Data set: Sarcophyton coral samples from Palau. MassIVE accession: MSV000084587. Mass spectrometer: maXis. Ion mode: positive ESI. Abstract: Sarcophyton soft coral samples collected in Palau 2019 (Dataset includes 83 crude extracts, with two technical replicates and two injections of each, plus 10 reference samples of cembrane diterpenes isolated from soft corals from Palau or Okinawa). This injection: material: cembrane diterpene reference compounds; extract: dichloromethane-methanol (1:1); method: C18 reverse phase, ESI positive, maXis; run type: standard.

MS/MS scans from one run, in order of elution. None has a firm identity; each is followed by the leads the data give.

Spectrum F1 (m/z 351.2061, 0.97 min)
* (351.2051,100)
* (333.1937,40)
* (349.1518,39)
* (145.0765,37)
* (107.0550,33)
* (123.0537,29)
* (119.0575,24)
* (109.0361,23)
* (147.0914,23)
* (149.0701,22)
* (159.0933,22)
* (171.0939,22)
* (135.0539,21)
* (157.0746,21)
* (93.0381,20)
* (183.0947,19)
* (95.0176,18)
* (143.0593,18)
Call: Fragments with one fitting formula: 147.0914 C9H11N2+, 145.0765 C9H9N2+.

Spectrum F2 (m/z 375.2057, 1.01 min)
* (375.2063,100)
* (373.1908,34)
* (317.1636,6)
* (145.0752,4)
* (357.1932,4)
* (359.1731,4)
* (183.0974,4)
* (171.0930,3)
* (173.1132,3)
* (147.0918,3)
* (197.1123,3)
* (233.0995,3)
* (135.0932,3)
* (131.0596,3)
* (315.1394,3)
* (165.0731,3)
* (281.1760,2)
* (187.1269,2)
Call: Best ion formula, uncertain: C24H27N2O2+. This scan alone may not settle the call.

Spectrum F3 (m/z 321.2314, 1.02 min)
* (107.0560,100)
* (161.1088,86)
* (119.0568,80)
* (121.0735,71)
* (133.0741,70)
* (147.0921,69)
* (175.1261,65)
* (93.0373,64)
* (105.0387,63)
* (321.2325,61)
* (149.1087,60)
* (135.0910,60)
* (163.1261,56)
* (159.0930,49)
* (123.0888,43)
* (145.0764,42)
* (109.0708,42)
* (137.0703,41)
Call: Fragments with one fitting formula: 147.0921 C9H11N2+, 145.0764 C9H9N2+.

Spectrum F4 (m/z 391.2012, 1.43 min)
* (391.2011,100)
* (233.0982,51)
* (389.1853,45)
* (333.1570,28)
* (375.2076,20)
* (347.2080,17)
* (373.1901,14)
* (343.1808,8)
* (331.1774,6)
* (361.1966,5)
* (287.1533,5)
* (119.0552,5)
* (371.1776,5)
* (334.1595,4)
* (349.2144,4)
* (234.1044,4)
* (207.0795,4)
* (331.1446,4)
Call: Losses from the precursor: H2O to 373.1901.

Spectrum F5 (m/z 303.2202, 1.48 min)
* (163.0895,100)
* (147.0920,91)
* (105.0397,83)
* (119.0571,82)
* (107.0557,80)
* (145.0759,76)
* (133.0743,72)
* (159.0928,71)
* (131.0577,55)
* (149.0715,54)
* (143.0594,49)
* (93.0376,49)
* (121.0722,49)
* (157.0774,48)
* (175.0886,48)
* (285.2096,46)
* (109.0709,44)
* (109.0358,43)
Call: Losses from the precursor: H2O to 285.2096. Fragments with one fitting formula: 147.0920 C9H11N2+.

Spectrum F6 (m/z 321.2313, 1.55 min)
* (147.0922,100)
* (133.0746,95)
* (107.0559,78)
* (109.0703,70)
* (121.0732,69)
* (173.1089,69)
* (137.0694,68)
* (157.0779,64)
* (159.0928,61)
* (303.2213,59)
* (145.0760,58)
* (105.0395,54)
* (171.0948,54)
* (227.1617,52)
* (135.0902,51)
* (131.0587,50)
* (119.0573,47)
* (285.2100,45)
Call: Losses from the precursor: H2O to 303.2213, 2 H2O to 285.2100. Fragments with one fitting formula: 147.0922 C9H11N2+, 145.0760 C9H9N2+.

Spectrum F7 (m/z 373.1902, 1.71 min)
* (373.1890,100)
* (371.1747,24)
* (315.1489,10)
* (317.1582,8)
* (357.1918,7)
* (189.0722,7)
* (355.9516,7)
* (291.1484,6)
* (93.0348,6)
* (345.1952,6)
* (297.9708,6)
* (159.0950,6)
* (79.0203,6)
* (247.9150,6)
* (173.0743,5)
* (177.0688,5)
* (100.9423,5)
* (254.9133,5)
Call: Losses from the precursor: CO to 345.1952.

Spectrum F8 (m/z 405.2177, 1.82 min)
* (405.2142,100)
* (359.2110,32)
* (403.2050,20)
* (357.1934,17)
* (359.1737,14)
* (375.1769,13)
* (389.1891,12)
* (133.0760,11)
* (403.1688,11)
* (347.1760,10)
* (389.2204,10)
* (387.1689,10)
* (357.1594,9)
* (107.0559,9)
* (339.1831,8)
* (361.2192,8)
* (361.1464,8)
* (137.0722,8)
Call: Losses from the precursor: CH2O2 to 359.2110. Fragments with one fitting formula: 133.0760 C8H9N2+.

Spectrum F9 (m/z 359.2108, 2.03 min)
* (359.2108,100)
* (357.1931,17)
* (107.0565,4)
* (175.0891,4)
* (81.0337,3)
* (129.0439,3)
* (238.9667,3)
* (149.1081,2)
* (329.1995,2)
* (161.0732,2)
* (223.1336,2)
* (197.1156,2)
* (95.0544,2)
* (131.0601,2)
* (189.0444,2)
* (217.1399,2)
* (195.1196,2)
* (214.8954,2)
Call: Losses from the precursor: CH2O to 329.1995. Fragments with one fitting formula: 131.0601 C8H7N2+, 81.0337 C5H5O+.

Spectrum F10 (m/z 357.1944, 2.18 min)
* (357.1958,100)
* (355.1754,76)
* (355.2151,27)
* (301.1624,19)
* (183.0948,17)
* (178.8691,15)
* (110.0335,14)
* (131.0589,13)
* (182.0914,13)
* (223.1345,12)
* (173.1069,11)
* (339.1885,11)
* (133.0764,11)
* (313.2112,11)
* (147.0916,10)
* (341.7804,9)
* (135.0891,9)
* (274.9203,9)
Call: Fragments with one fitting formula: 173.1069 C11H13N2+, 147.0916 C9H11N2+, 133.0764 C8H9N2+.

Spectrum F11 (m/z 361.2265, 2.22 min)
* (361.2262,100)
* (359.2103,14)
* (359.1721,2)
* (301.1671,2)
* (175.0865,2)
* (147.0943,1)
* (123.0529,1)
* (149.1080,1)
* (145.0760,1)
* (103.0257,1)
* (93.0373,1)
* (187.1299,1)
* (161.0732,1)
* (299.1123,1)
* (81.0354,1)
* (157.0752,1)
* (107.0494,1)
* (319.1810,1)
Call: Fragments with one fitting formula: 145.0760 C9H9N2+, 107.0494 C7H7O+.

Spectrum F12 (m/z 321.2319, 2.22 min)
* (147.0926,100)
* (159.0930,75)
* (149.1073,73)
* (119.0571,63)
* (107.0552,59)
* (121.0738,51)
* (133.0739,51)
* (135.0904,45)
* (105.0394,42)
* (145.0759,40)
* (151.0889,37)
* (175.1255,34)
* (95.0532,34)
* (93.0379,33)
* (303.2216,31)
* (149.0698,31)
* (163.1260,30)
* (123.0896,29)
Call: Losses from the precursor: H2O to 303.2216. Fragments with one fitting formula: 149.1073 C9H13N2+, 145.0759 C9H9N2+.

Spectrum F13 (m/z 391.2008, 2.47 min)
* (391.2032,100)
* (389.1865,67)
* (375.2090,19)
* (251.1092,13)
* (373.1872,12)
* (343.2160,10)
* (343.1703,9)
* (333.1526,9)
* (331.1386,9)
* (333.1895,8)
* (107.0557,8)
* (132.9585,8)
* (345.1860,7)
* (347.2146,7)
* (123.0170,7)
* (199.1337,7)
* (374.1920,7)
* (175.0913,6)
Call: Best ion formula, uncertain: C24H27N2O3+. This scan alone may not settle the call.

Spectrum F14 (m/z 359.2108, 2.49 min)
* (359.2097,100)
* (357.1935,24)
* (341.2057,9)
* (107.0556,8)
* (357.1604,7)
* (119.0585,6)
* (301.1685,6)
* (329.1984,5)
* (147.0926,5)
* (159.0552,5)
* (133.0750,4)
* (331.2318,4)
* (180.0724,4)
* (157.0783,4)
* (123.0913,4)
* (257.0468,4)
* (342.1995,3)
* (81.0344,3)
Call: Losses from the precursor: CH2O to 329.1984. Fragments with one fitting formula: 123.0913 C7H11N2+.

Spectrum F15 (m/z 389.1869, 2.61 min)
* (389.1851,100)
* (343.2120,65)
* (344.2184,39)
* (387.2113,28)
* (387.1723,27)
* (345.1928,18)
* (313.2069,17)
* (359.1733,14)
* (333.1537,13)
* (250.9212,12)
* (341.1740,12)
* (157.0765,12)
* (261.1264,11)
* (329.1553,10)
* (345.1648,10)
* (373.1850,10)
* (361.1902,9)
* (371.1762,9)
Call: Losses from the precursor: H2O to 371.1762, CO to 361.1902. Fragments with one fitting formula: 157.0765 C10H9N2+.

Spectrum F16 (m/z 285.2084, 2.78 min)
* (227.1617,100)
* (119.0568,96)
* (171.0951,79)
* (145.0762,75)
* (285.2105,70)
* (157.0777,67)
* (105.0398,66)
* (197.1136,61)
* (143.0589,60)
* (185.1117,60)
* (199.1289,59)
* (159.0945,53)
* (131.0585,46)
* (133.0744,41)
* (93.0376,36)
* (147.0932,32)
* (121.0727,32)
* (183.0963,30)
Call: Fragments with one fitting formula: 145.0762 C9H9N2+.

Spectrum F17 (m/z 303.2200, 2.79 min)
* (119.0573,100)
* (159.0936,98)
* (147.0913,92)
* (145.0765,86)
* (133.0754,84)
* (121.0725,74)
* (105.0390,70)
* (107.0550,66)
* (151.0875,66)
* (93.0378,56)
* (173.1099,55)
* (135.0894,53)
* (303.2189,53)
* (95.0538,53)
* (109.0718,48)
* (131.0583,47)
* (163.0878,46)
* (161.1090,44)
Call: Fragments with one fitting formula: 145.0765 C9H9N2+.

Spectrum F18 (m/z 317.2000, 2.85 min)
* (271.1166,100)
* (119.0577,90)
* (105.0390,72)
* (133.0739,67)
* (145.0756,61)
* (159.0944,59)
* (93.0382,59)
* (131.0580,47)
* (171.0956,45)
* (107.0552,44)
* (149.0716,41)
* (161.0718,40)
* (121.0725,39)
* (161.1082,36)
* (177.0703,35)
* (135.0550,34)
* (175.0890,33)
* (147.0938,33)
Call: Fragments with one fitting formula: 145.0756 C9H9N2+.

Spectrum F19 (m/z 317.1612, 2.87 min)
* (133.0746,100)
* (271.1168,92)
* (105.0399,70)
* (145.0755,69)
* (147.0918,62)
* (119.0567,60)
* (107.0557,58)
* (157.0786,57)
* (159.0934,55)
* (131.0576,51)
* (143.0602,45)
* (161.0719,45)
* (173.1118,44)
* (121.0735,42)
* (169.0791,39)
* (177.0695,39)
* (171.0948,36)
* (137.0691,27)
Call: Fragments with one fitting formula: 147.0918 C9H11N2+, 145.0755 C9H9N2+, 143.0602 C9H7N2+.

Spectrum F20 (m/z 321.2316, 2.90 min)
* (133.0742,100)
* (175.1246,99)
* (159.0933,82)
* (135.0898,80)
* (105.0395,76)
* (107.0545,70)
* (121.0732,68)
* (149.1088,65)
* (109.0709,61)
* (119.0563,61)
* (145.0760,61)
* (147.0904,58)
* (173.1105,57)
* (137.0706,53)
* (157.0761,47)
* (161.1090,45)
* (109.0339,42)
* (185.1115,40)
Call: Fragments with one fitting formula: 157.0761 C10H9N2+, 145.0760 C9H9N2+.

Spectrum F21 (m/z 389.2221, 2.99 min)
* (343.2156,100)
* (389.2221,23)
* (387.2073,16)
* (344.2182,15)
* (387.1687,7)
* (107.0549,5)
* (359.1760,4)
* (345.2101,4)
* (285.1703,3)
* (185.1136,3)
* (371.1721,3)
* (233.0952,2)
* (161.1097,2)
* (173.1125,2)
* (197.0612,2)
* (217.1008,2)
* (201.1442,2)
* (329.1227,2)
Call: Tentative formulas, best first: C25H29N2O2+ 0.29. Losses from the precursor: CH2O2 to 343.2156.

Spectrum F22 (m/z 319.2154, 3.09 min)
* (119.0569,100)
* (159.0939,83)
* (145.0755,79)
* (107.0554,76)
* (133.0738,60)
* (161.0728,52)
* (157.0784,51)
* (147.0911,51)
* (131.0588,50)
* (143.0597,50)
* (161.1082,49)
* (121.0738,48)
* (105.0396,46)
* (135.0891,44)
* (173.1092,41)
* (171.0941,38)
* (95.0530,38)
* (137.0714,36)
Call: Fragments with one fitting formula: 147.0911 C9H11N2+, 145.0755 C9H9N2+.

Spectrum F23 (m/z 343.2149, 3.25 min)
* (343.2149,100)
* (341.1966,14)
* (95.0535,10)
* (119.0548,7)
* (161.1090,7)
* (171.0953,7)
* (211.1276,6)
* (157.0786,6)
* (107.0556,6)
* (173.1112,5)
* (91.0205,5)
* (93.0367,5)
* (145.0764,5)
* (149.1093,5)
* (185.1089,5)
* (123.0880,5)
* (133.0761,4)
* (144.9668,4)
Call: Fragments with one fitting formula: 145.0764 C9H9N2+, 133.0761 C8H9N2+.

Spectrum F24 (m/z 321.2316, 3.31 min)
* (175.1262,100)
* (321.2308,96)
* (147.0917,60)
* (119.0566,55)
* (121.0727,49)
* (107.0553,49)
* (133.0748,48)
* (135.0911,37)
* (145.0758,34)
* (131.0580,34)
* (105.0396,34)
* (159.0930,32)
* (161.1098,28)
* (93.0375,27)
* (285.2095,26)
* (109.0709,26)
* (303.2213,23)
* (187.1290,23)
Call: Losses from the precursor: H2O to 303.2213, 2 H2O to 285.2095. Fragments with one fitting formula: 147.0917 C9H11N2+, 145.0758 C9H9N2+.

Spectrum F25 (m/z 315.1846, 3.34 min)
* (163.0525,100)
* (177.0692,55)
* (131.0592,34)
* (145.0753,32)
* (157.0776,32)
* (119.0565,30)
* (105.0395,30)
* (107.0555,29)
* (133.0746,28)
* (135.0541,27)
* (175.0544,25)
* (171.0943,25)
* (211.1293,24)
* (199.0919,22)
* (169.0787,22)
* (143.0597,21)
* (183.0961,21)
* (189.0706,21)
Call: Unknown.
